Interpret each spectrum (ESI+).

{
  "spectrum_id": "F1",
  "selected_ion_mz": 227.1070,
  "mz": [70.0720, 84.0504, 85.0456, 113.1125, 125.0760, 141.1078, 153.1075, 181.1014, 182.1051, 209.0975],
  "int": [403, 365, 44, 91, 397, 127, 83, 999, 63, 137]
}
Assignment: Neutral losses: H2O to 209.0975, CH2O2 to 181.1014, C3H2O3 to 141.1078. Retention time: 1.4 min.

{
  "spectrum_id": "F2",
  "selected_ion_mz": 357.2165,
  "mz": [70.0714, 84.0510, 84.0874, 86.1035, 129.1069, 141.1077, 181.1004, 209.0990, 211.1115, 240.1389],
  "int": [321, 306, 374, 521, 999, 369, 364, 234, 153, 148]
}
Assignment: Ion formula probably C16H29N4O5+. This spectrum alone may not be enough to confirm it. Much of the strong signal is not assigned to this ion. Retention time: 1.5 min.

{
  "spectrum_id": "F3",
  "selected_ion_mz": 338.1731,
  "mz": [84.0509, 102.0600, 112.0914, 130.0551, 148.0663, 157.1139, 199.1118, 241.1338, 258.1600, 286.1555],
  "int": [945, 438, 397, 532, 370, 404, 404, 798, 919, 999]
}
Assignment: Ion formula probably C16H24N3O5+. This spectrum alone may not be enough to confirm it. Retention time: 1.6 min.

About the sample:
Species: Staphylococcus aureus
MS platform: maXis
Preparation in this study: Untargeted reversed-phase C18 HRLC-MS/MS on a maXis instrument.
Medium: RPMI
Method: RP-C18 untargeted LC-MS/MS, maXis
Project: UCSD U01 iARM Set01 COM01 RPMI Metabolomics Untargeted RP-C18
Tags: UCSD U01
MassIVE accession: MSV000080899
